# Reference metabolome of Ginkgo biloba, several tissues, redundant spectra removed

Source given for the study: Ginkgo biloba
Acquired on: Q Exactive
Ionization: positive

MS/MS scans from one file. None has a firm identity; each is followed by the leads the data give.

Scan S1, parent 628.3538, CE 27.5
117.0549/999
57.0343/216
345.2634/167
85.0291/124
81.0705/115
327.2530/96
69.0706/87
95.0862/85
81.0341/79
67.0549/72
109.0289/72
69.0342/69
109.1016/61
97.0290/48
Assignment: Candidate ion formulas, none certain: C28H54NO14+ (67% of fragment height). The first would be C28H50O14 as [M+NH4]+. If C28H54NO14+: main product ions: 345.2634 C19H37O5+, 327.2530 C19H35O4+, 117.0549 C5H9O3+, 109.1016 C8H13+, 109.0289 C6H5O2+, 97.0290 C5H5O2+, 95.0862 C7H11+, 85.0291 C4H5O2+, 81.0705 C6H9+, 81.0341 C5H5O+, 69.0706 C5H9+, 69.0342 C4H5O+, 67.0549 C5H7+, 57.0343 C3H5O+.

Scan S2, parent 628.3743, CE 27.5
136.0393/999 <C7H6NO2+>
628.3729/694 <C38H50N3O5+ precursor>
134.0601/592 <C8H8NO+>
404.1236/332 <C22H18N3O5+>
89.0603/124
516.2488/100 <C30H34N3O5+>
133.0863/90
80.0501/65 <C5H6N+>
248.1646/54 <C15H22NO2+>
130.0870/47 <C6H12NO2+>
526.8644/44
314.1663/41 <C21H20N3+>
57.0707/40 <C4H9+ (piece *CCCC)>
Assignment: [M+H]+ of C38H49N3O5, probably Bemotrizinol, CCCCC(CC)COc1ccc(-c2nc(-c3ccc(OC)cc3)nc(-c3ccc(OCC(CC)CCCC)cc3O)n2)c(O)c1. Class: Phenol ethers. Estimated probability 0.87.
Chance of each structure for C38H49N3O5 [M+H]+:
87% Bemotrizinol, CCCCC(CC)COc1ccc(-c2nc(-c3ccc(OC)cc3)nc(-c3ccc(OCC(CC)CCCC)cc3O)n2)c(O)c1
13% none of these

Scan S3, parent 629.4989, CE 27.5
67.0549/999 <C5H7+>
81.0706/999 <C6H9+>
95.0860/809 <C7H11+>
69.0706/702 <C5H9+>
83.0861/550 <C6H11+>
97.1015/428 <C7H13+>
109.1013/406 <C8H13+>
55.0549/399 <C4H7+>
93.0703/312 <C7H9+>
217.1953/292 <C16H25+>
121.1012/270 <C9H13+>
89.0603/250
79.0548/241 <C6H7+>
509.4500/233
133.0858/229
253.2154/212
235.2062/206 <C16H27O+>
107.0859/200 <C8H11+>
Assignment: Best ion formula, uncertain: C36H69O8+. Estimated probability 0.79.

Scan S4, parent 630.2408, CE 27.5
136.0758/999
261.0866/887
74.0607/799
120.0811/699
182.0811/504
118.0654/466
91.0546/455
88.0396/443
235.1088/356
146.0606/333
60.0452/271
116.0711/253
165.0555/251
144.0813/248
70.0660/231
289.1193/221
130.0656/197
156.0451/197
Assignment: Small ions: 144.0813 C10H10N+, 136.0758 C8H10NO+, 130.0656 C9H8N+, 120.0811 C8H10N+, 118.0654 C8H8N+, 116.0711 C5H10NO2+, 91.0546 C7H7+, 88.0396 C3H6NO2+. Possible markers: 136.0758 (tyrosine immonium), 130.0656 (indole methylene), 120.0811 (phenylalanine immonium).

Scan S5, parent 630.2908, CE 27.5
367.1532/999 <C22H23O5+>
137.0597/994 <C8H9O2+>
397.1644/955 <C23H25O6+>
133.0286/395 <C8H5O2+>
379.1550/163 <C23H23O5+>
243.1012/151 <C15H15O3+>
161.0597/134 <C10H9O2+>
91.0549/114 <C7H7+>
129.0698/114 <C10H9+>
189.0911/113 <C12H13O2+>
149.0598/109 <C9H9O2+>
187.0758/103 <C12H11O2+>
273.1126/103 <C16H17O4+>
122.0363/102 <C7H6O2+•>
159.0806/97 <C11H11O+>
119.0493/94 <C8H7O+>
151.0754/92 <C9H11O2+>
131.0855/87 <C10H11+>
Assignment: Best ion formula, uncertain: C33H44NO11+. Estimated probability 0.73.

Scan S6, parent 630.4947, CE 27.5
285.2418/999
81.0705/554 <C6H9+>
95.0860/518 <C7H11+>
57.0706/515 <C4H9+>
67.0550/482 <C5H7+>
535.4373/412 <C33H59O5+ loss of C2H9NO3>
71.0862/409 <C5H11+>
69.0704/243 <C5H9+>
57.0342/230 <C3H5O+>
325.2385/207 <C19H33O4+>
85.1019/190 <C6H13+>
109.1017/181 <C8H13+>
55.0550/179 <C4H7+>
83.0861/170 <C6H11+>
121.1011/135 <C9H13+>
79.0549/133 <C6H7+>
93.0703/121 <C7H9+>
211.2049/109 <C14H27O+>
Assignment: Best ion formula, uncertain: C35H68NO8+. Estimated probability 0.69.

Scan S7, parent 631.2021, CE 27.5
301.1060/999
319.0809/962 <C16H15O7+>
139.0388/761 <C7H7O3+>
151.0389/726 <C8H7O3+>
137.0597/711 <C8H9O2+>
151.0753/533 <C9H11O2+>
469.1504/342 <C25H25O9+>
163.0390/240 <C9H7O3+>
177.0550/201 <C10H9O3+>
123.0442/182 <C7H7O2+>
131.0493/179 <C9H7O+>
109.0286/178 <C6H5O2+>
169.0498/177 <C8H9O4+>
163.0752/172 <C10H11O2+>
301.0737/124
193.0500/95 <C10H9O4+>
133.0285/92 <C8H5O2+>
518.5734/89
Assignment: Best ion formula, uncertain: C31H35O14+. Estimated probability 0.89.
Chance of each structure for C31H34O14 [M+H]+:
15% Mudanpioside J, COc1cc(C(=O)OCC2OC(OC34CC5C6(O)CC3(C)OC(O6)C54COC(=O)c3ccccc3)C(O)C(O)C2O)ccc1O
85% none of these

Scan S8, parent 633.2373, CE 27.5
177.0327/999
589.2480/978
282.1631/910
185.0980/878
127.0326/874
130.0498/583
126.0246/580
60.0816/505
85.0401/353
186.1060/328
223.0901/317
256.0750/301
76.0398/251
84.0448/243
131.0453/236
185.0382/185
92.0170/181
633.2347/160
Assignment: Mass differences fit CO2 to 589.2480. Small ions: 130.0498 C5H8NO3+, 85.0401 C3H5N2O+, 84.0448 C4H6NO+, 76.0398 C2H6NO2+. Possible markers: 84.0448 (glutamate or glutamine fragment).

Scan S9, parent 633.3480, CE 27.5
85.0290/999 <C4H5O2+>
97.0288/624 <C5H5O2+>
61.0292/606 <C2H5O2+>
81.0705/561 <C6H9+>
309.2427/481 <C19H33O3+>
67.0549/474 <C5H7+>
91.0395/455 <C3H7O3+>
69.0342/403 <C4H5O+>
95.0861/277 <C7H11+>
127.0393/261 <C6H7O3+>
81.0341/221 <C5H5O+>
57.0342/219 <C3H5O+>
73.0291/187 <C3H5O2+>
79.0549/161 <C6H7+>
109.1016/160 <C8H13+>
217.1951/155 <C16H25+>
55.0549/134 <C4H7+>
235.2054/133 <C16H27O+>
Assignment: Best ion formula, uncertain: C31H53O13+.

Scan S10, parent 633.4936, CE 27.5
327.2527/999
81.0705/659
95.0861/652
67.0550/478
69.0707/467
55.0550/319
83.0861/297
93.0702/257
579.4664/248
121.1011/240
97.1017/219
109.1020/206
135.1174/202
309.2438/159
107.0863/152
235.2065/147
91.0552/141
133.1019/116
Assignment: Small ions: 135.1174 C10H15+, 133.1019 C10H13+, 121.1011 C9H13+, 97.1017 C7H13+, 95.0861 C7H11+, 93.0702 C7H9+, 83.0861 C6H11+, 81.0705 C6H9+.

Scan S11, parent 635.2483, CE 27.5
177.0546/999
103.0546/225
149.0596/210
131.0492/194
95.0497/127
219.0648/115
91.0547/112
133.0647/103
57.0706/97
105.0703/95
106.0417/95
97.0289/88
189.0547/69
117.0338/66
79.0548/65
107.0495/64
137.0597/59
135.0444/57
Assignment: Candidate ion formulas, none certain: C35H39O11+ (96% of fragment height). The first would be C35H38O11 as [M+H]+. If C35H39O11+: assigned ions: 219.0648 C12H11O4+, 189.0547 C11H9O3+, 177.0546 C10H9O3+, 149.0596 C9H9O2+, 137.0597 C8H9O2+, 135.0444 C8H7O2+, 133.0647 C9H9O+, 131.0492 C9H7O+, 117.0338 C8H5O+, 107.0495 C7H7O+, 105.0703 C8H9+, 103.0546 C8H7+, 97.0289 C5H5O2+, 95.0497 C6H7O+, 91.0547 C7H7+, 79.0548 C6H7+, 57.0706 C4H9+.

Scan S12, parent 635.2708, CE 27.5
138.0913/999 <C8H12NO+>
110.0966/295 <C7H12N+>
120.0809/211 <C8H10N+>
96.0812/139 <C6H10N+>
470.1900/109
164.0706/95 <C9H10NO2+>
181.0965/92 <C9H13N2O2+>
95.0734/84
136.0757/82 <C8H10NO+>
94.0657/78 <C6H8N+>
191.0817/74 <C10H11N2O2+>
108.0811/73 <C7H10N+>
166.0860/66 <C9H12NO2+>
93.0703/65 <C7H9+>
261.0865/62 <C13H13N2O4+>
122.0603/54 <C7H8NO+>
202.0861/53 <C12H12NO2+>
589.2643/45
Assignment: Ion C33H39N4O9+, likely [M+H]+ of C33H38N4O9; structure open. Estimated probability 0.87.

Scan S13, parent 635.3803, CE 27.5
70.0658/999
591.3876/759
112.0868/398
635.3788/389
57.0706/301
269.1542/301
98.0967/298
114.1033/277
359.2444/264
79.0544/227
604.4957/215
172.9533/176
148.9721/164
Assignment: Small ions: 112.0868 C5H10N3+, 98.0967 C6H12N+, 79.0544 C6H7+.

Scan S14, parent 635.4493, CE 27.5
635.4534/999 <C35H64NaO8+ precursor>
67.0549/318 <C5H7+>
81.0704/263 <C6H9+>
95.0859/263 <C7H11+>
91.0547/187 <C7H7+>
107.0863/132 <C8H11+>
93.0704/123 <C7H9+>
370.8637/110
508.9694/108
167.0714/100 <C9H11O3+>
179.9210/97
145.1009/89 <C11H13+>
Assignment: Best ion formula, uncertain: C35H64NaO8+. Estimated probability 0.63.
Chance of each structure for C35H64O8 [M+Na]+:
12% Annomuricin B, CCCCCCCCCCCCC(O)C1CCC(C(O)CCCC(O)C(O)CCCCCC(O)CC2=CC(C)OC2=O)O1
4% Annopentocin A, CCCCCCCCCCCCC(O)C(O)CCC(O)C1CCC(CC(O)CCCCCC(O)CC2=CC(C)OC2=O)O1
3% Muricapentocin, CCCCCCCCCCCCC(O)C1CCC(C(O)CCC(O)CCCC(O)CCCC(O)CC2=CC(C)OC2=O)O1
81% none of these

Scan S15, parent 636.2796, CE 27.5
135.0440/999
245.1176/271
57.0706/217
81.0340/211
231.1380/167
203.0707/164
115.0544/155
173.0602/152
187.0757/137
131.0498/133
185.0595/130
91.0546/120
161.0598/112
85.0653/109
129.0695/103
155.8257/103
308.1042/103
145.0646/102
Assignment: Candidate ion formulas, none certain: C35H42NO10+ (90% of fragment height). Small ions: 145.0646 C10H9O+, 129.0695 C10H9+, 115.0544 C9H7+, 91.0546 C7H7+, 85.0653 C5H9O+, 81.0340 C5H5O+.

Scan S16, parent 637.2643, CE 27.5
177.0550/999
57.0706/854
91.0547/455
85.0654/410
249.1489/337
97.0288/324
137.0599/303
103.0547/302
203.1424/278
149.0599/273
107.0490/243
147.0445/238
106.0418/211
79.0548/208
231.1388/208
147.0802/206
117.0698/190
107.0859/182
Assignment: Small ions: 147.0802 C10H11O+, 137.0599 C8H9O2+, 117.0698 C9H9+, 107.0859 C8H11+, 107.0490 C7H7O+, 103.0547 C8H7+, 97.0288 C5H5O2+, 91.0547 C7H7+, 85.0654 C5H9O+, 79.0548 C6H7+. Possible markers: 91.0547 (benzyl or tropylium).

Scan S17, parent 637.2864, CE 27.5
164.0704/999 <C9H10NO2+>
589.2642/649
305.1125/619
245.0920/559 <C13H13N2O3+>
452.1798/517 <C21H28N2O9+•>
122.0600/496 <C7H8NO+>
263.1021/450 <C13H15N2O4+>
470.1931/450 <C24H28N3O7+>
138.0914/443 <C8H12NO+>
301.1181/410 <C16H17N2O4+>
203.0818/398 <C11H11N2O2+>
426.2038/396 <C23H28N3O5+>
607.2753/383 <C32H39N4O8+ loss of CH2O>
261.0866/380 <C13H13N2O4+>
287.1024/367 <C15H15N2O4+>
136.0759/356 <C8H10NO+>
444.2141/314 <C23H30N3O6+>
191.0815/306 <C10H11N2O2+>
Assignment: Ion C33H41N4O9+, likely [M+H]+ of C33H40N4O9; structure open. Estimated probability 0.82.

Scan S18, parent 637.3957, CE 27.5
70.0658/999 <C4H8N+>
593.4057/670 <C35H53N4O4+ loss of CO2>
637.3961/394 <C36H53N4O6+ precursor>
57.0707/310 <C4H9+>
177.0545/295 <C10H9O3+>
98.0968/242 <C6H12N+>
112.0872/240 <C5H10N3+>
114.1029/225 <C5H12N3+>
359.2438/219
72.0815/161 <C4H10N+>
395.2582/161 <C26H35O3+>
137.0959/152 <C9H13O+>
79.0547/151 <C6H7+>
166.0980/131 <C8H12N3O+>
189.1272/130 <C13H17O+>
105.0703/117 <C8H9+>
91.0547/115 <C7H7+>
85.0652/99 <C5H9O+>
Assignment: Best ion formula, uncertain: C36H53N4O6+. Estimated probability 0.57.

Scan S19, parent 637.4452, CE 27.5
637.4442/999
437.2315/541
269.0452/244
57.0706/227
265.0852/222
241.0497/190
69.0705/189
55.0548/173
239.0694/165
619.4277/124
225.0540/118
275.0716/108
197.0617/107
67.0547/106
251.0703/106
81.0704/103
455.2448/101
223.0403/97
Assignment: Small ions: 81.0704 C6H9+, 67.0547 C5H7+.

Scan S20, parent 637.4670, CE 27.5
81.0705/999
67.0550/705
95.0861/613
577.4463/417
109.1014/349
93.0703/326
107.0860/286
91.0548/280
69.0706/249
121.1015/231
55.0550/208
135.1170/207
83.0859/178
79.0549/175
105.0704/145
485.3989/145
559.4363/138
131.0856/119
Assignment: Mass differences fit C2H4O2 to 577.4463. Small ions: 135.1170 C10H15+, 131.0856 C10H11+, 121.1015 C9H13+, 109.1014 C8H13+, 107.0860 C8H11+, 105.0704 C8H9+, 95.0861 C7H11+, 93.0703 C7H9+, 91.0548 C7H7+, 83.0859 C6H11+, 81.0705 C6H9+. Possible markers: 91.0548 (benzyl or tropylium).

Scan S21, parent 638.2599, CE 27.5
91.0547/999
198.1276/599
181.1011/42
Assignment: Candidate ion formulas, none certain: C34H40NO11+ (82% of fragment height). If C34H40NO11+: peaks explained: 198.1276 C14H16N+, 181.1011 C14H13+, 91.0547 C7H7+.

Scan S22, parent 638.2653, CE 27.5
115.0392/999 <C5H7O3+>
97.0288/935 <C5H5O2+>
69.0342/832 <C4H5O+>
133.0496/706 <C5H9O4+>
85.0290/699 <C4H5O2+>
87.0446/579 <C4H7O2+>
145.0497/162 <C6H9O4+>
57.0342/138 <C3H5O+>
127.0393/113 <C6H7O3+>
81.0339/69 <C5H5O+>
259.0829/63
277.0930/53 <C11H17O8+>
370.9347/53
139.0404/46
84.0449/45
455.5019/44
75.0451/43 <C3H7O2+>
109.0286/43 <C6H5O2+>
Assignment: Tentatively C=CCc1ccc(OC2OC(COC3OCC(O)C(O)C3O)C(O)C(O)C2OC2OC(CO)C(O)C(O)C2O)c(OC)c1 or a related isomer (C27H40O16, [M+NH4]+). Estimated probability 0.52.
Chance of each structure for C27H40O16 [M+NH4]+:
23% C=CCc1ccc(OC2OC(COC3OCC(O)C(O)C3O)C(O)C(O)C2OC2OC(CO)C(O)C(O)C2O)c(OC)c1
77% none of these

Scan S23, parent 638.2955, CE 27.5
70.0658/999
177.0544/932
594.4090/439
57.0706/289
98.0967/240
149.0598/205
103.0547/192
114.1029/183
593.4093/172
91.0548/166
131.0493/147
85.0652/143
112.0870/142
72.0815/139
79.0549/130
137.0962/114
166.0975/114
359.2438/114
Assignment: Small ions: 166.0975 C8H12N3O+, 137.0962 C9H13O+, 114.1029 C5H12N3+, 112.0870 C5H10N3+, 103.0547 C8H7+, 98.0967 C6H12N+, 91.0548 C7H7+, 85.0652 C5H9O+, 79.0549 C6H7+. Possible markers: 91.0548 (benzyl or tropylium).

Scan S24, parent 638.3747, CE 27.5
85.0290/999 <C4H5O2+>
71.0498/996 <C4H7O+>
95.0860/349 <C7H11+>
277.2160/287 <C18H29O2+>
129.0546/278 <C6H9O3+>
295.2270/248 <C18H31O3+>
67.0549/217 <C5H7+>
81.0705/213 <C6H9+>
83.0496/144 <C5H7O+>
69.0706/139 <C5H9+>
159.1016/136 <C8H15O3+>
111.0443/115 <C6H7O2+>
55.0550/113 <C4H7+>
57.0343/112 <C3H5O+>
147.0648/107 <C6H11O4+>
93.0704/99 <C7H9+>
83.0861/94 <C6H11+>
91.0549/75 <C7H7+>
Assignment: Best ion formula, uncertain: C30H56NO13+. Estimated probability 0.81.

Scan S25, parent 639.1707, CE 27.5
127.0390/999 <C6H7O3+>
139.0391/668 <C7H7O3+>
167.0702/581 <C9H11O3+>
287.0544/297 <C15H11O6+>
179.0342/249 <C9H7O4+>
151.0393/238 <C8H7O3+>
123.0439/159 <C7H7O2+>
317.0638/140
299.0550/135 <C16H11O6+>
203.0338/131 <C11H7O4+>
263.0538/120
275.0553/119 <C14H11O6+>
175.0390/90 <C10H7O3+>
542.8373/84
307.6790/74
401.9548/71
403.8798/69
167.0339/61 <C8H7O4+>
Assignment: Best ion formula, uncertain: C32H31O14+. Estimated probability 0.70.
